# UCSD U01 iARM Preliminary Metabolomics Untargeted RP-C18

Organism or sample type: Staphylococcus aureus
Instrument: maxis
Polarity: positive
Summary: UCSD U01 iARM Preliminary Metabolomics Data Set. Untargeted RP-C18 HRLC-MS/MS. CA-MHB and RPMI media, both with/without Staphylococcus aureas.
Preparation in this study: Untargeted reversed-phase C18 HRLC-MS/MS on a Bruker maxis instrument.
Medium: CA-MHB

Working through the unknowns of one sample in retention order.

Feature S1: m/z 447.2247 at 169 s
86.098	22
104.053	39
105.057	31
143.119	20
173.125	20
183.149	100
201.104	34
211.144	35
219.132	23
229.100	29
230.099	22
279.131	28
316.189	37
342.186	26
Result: By mass alone: 86.098 C5H12N+. Commonly read as 86.098 (leucine or isoleucine immonium), though other structures fit. Formula: undetermined. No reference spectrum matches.

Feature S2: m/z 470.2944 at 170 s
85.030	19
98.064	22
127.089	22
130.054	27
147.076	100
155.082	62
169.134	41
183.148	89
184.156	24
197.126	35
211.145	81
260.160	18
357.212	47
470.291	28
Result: By mass alone: 127.089 C6H11N2O+, 85.030 C4H5O2+. Formula: undetermined. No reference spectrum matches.

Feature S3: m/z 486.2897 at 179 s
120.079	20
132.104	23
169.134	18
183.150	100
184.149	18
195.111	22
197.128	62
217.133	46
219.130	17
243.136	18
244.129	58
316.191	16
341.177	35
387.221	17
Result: By mass alone: 132.104 C6H14NO2+. Formula: undetermined. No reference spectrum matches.

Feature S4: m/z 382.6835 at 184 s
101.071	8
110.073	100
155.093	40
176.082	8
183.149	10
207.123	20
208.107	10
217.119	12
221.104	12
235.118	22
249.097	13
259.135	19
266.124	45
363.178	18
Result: By mass alone: 101.071 C4H9N2O+. Formula: undetermined. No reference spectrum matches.

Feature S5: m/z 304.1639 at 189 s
115.057	13
130.066	19	C9H8N+ (loss of C7H14N2O3)
131.076	14
132.081	34	C9H10N+ (loss of C7H12N2O3)
132.103	16	C6H14NO2+ (loss of C10H8N2O)
133.085	14
136.074	10	C3H10N3O3+ (loss of C13H12)
142.064	11	C10H8N+ (loss of C6H14N2O3)
144.080	38	C10H10N+ (loss of C6H12N2O3)
159.091	100	C10H11N2+ (loss of C6H11NO3)
160.095	20
170.060	42	C11H8NO+ (loss of C5H14N2O2)
187.085	10	C11H11N2O+ (loss of C5H11NO2)
198.128	10	C14H16N+ (loss of C2H6N2O3)
Result: Best ion formula, uncertain: C16H22N3O3+. A better scan would help confirm this. Confidence 0.64.
Possible structures for C16H21N3O3 [M+H]+ (probability): tryptophylvaline, CC(C)C(NC(=O)C(N)Cc1c[nH]c2ccccc12)C(=O)O: 11%; something else: 89%

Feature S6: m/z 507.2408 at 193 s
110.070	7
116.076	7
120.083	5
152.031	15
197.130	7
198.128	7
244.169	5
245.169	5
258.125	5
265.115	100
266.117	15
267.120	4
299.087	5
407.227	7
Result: Best ion formula, uncertain: C22H36N4NaO8+. Another ion of the same compound would help confirm this. Confidence 0.52.

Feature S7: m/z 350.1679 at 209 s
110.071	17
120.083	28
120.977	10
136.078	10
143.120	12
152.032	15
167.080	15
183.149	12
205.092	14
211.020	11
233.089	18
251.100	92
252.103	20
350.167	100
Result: By mass alone: 143.120 C7H15N2O+. Formula: undetermined. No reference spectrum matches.

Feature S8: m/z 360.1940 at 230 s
84.081	7	C5H10N+
86.099	7
104.054	22	C4H10NS+
116.071	10	C5H10NO2+
120.079	24
153.102	6	C8H13N2O+
169.076	22	C11H9N2+ (loss of C5H21NO4S)
183.150	9	C10H19N2O+ (loss of C6H11NO3S)
201.102	7
217.134	11	C13H17N2O+ (loss of C3H13NO3S)
219.152	7
229.154	100	C11H21N2O3+ (loss of C5H9NOS)
230.158	15
312.194	6	C15H26N3O4+ (loss of CH4S)
Result: Likely formula C16H29N3O4S ([M+H]+, ion C16H30N3O4S+). Confidence 0.86.
Possible structures for C16H29N3O4S [M+H]+ (probability): Met-Pro-Ile, CCC(C)C(NC(=O)C1CCCN1C(=O)C(N)CCSC)C(=O)O: 26%; Met-Pro-Leu, CSCCC(N)C(=O)N1CCCC1C(=O)NC(CC(C)C)C(=O)O: 21%; something else: 53%

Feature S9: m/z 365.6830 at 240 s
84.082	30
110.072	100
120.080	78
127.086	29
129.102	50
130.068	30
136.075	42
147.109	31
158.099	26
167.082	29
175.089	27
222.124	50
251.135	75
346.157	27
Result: By mass alone: 84.082 C5H10N+. Commonly read as 84.082 (lysine or pipecolate immonium), though other structures fit. Formula: undetermined. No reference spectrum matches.

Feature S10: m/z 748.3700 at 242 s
147.113	9	C6H15N2O2+
185.092	7	C8H13N2O3+
217.133	20	C13H17N2O+
226.155	11	C11H20N3O2+
233.095	11
244.165	100	C11H22N3O3+
245.128	14	C14H17N2O2+
245.168	10
261.090	23
263.139	7
358.142	10
488.286	30
489.290	10
748.369	61	C35H54N7O9S+ (precursor)
Result: Likely CSCCC(NC(=O)C(N)CCC(=O)O)C(=O)N1CCCC1C(=O)NC(Cc1ccccc1)C(=O)N1CCCC1C(=O)NC(CCCCN)C(=O)O or a close isomer (C35H53N7O9S, [M+H]+). Likely class: Polypeptides. Confidence 0.75.
Possible structures for C35H53N7O9S [M+H]+ (probability): CSCCC(NC(=O)C(N)CCC(=O)O)C(=O)N1CCCC1C(=O)NC(Cc1ccccc1)C(=O)N1CCCC1C(=O)NC(CCCCN)C(=O)O: 75%; something else: 25%

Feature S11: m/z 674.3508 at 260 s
120.081	43	C8H10N+
198.125	14	C9H16N3O2+
217.133	86	C13H17N2O+
218.136	15
226.119	37	C10H16N3O3+
245.128	59
323.171	13
352.197	15
430.228	48
431.230	12
470.239	11
527.282	100
528.285	29
674.352	73	C32H48N7O9+ (precursor)
Result: Likely CC(C)C(NC(=O)C(CO)NC(=O)C(CCC(N)=O)NC(=O)C1CCCN1C(=O)C1CCCN1C(=O)C(N)Cc1ccccc1)C(=O)O or a close isomer (C32H47N7O9, [M+H]+). Confidence 0.74.
Possible structures for C32H47N7O9 [M+H]+ (probability): CC(C)C(NC(=O)C(CO)NC(=O)C(CCC(N)=O)NC(=O)C1CCCN1C(=O)C1CCCN1C(=O)C(N)Cc1ccccc1)C(=O)O: 74%; something else: 26%

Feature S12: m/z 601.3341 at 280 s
127.087	33	C6H11N2O+
136.087	34	C7H10N3+
155.082	58	C7H11N2O2+
164.082	73	C8H10N3O+
183.149	100	C10H19N2O+
184.152	12
203.139	15	C9H19N2O3+
211.144	69
249.170	33
277.165	69
278.168	12
284.137	19
300.191	67
326.206	15
Result: Likely formula C30H44N6O7 ([M+H]+, ion C30H45N6O7+). A better scan would help confirm this. Confidence 0.90.

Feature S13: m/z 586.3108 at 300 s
136.076	76	C8H10NO+
155.082	59	C7H11N2O2+
183.149	71	C10H19N2O+
204.097	51	C7H14N3O4+
212.102	58
217.133	50
235.143	58
245.129	41	C14H17N2O2+
252.134	42
284.123	38
301.150	100
337.223	71
338.225	29
365.217	48
Result: Best ion formula, uncertain: C26H44N5O10+. The call may need more than this one scan. Confidence 0.55.

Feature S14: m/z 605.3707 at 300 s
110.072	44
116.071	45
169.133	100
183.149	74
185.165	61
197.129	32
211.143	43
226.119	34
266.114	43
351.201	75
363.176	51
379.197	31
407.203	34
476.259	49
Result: By mass alone: 116.071 C5H10NO2+. Formula: undetermined. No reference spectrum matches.

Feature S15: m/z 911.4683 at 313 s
136.078	4	C8H10NO+
183.150	4	C10H19N2O+
211.145	5
215.142	7
217.116	6
229.155	7
230.113	4
244.131	5
383.236	4
528.296	6
590.298	4
798.384	5
800.369	5
911.469	100	C46H64N8NaO10+ (precursor)
Result: Likely formula C46H64N8O10 ([M+Na]+, ion C46H64N8NaO10+). Another ion of the same compound would help confirm this. Confidence 0.81.

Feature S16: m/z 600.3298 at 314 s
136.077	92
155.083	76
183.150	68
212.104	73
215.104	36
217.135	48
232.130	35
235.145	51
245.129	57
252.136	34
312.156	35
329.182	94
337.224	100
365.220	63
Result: Formula: undetermined. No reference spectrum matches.

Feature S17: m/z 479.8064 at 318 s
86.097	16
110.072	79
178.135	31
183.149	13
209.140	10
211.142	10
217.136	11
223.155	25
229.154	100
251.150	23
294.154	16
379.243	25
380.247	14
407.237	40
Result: By mass alone: 86.097 C5H12N+. Commonly read as 86.097 (leucine or isoleucine immonium), though other structures fit. Formula: undetermined. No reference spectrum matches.

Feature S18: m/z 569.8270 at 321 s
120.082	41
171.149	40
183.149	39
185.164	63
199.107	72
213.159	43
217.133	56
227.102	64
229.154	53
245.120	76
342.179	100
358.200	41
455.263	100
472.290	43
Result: Formula: undetermined. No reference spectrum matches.

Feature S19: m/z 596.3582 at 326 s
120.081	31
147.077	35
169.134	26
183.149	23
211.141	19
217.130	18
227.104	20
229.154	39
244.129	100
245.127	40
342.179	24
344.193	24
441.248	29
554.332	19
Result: Formula: undetermined. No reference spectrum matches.

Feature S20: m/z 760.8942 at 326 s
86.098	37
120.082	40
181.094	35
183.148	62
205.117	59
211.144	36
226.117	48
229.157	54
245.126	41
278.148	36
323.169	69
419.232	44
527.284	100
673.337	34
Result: By mass alone: 86.098 C5H12N+. Commonly read as 86.098 (leucine or isoleucine immonium), though other structures fit. Formula: undetermined. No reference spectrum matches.

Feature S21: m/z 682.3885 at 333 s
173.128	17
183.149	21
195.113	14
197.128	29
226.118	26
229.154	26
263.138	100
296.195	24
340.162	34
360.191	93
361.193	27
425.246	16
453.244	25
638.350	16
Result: Formula: undetermined. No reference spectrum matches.

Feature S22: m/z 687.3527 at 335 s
126.055	6	C6H8NO2+
147.076	9	C5H11N2O3+
172.115	29	C9H18NS+
195.113	7	C10H15N2O2+
217.135	4	C13H17N2O+
244.129	48
245.129	11	C14H17N2O2+
319.182	22
320.188	4
341.181	100
342.184	23
343.184	5
347.178	22
348.184	4
Result: Best ion formula, uncertain: C34H51N6O7S+. Confidence 0.61.

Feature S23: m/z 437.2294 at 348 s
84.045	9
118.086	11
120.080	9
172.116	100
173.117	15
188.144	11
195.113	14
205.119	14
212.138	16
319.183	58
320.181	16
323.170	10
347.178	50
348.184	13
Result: By mass alone: 118.086 C5H12NO2+, 84.045 C4H6NO+. Formula: undetermined. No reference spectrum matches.

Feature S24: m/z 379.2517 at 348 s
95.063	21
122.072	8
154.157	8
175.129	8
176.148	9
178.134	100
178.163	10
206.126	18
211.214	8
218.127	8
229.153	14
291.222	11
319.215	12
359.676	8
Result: Formula: undetermined. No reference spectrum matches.

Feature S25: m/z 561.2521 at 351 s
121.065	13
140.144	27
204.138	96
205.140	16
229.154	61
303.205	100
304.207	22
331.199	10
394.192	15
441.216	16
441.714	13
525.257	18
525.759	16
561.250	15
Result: By mass alone: 140.144 C9H18N+. Formula: undetermined. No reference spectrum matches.

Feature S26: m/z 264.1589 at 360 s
93.070	7	C7H9+ (loss of C8H13NO3)
95.921	4
103.056	17	C8H7+ (loss of C7H15NO3)
118.069	5
120.081	100	C8H10N+ (loss of C7H12O3)
121.086	9
131.046	9
138.094	4
149.060	5	C9H9O2+ (loss of C6H13NO)
163.061	4
166.084	12
186.994	4
201.080	4
236.093	4
Result: [M+H]+ of C15H21NO3; a weak lead is Phe-C6:0, CCCCCC(=O)NC(Cc1ccccc1)C(=O)O or something close to it. A better scan would help confirm this. Confidence 0.51.
Possible structures for C15H21NO3 [M+H]+ (probability): Phe-C6:0, CCCCCC(=O)NC(Cc1ccccc1)C(=O)O: 38%; 2-(4-methylpentanoylamino)-3-phenylpropanoic acid, CC(C)CCC(=O)NC(Cc1ccccc1)C(=O)O: 21%; something else: 41%

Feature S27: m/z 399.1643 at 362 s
101.003	10
126.053	11
130.053	10
140.147	17
185.072	24	C11H9N2O+
213.065	24
219.175	10
222.059	11
223.097	11
248.117	30
249.122	28
258.066	10
266.130	100	C16H16N3O+ (loss of C4H7NO4)
325.141	13
Result: Likely formula C20H22N4O5 ([M+H]+, ion C20H23N4O5+). A better scan would help confirm this. Confidence 0.90.
Possible structures for C20H22N4O5 [M+H]+ (probability): CC(C)C(NC(=O)c1cc2c(cn1)[nH]c1ccccc12)C(=O)NC(CO)C(=O)O (in silico): 18%; something else: 82%

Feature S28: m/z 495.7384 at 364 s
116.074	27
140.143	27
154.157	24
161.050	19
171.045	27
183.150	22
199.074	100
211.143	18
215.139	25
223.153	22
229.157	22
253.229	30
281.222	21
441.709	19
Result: Neutral losses: 3 H2O to 441.709. By mass alone: 140.143 C9H18N+. Formula: undetermined. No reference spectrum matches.

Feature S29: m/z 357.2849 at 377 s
109.102	12	C8H13+
112.090	35
114.103	23	C5H12N3+
115.088	19	C5H11N2O+
116.071	20	C5H10NO2+
158.094	78
163.077	12	C10H11O2+ (loss of C8H26N4O)
175.120	65	C6H15N4O2+ (loss of C12H22O)
252.229	16
297.250	19
298.239	34	C17H32NO3+ (loss of CH5N3)
340.257	21	C18H34N3O3+ (loss of NH3)
341.267	12
357.284	100	C18H37N4O3+ (precursor)
Result: [M+H]+ of C18H36N4O3; a weak lead is Arg-C12:0, CCCCCCCCCCCC(=O)NC(CCCNC(=N)N)C(=O)O or something close to it. Confidence 0.52.
Possible structures for C18H36N4O3 [M+H]+ (probability): Arg-C12:0, CCCCCCCCCCCC(=O)NC(CCCNC(=N)N)C(=O)O: 52%; something else: 48%
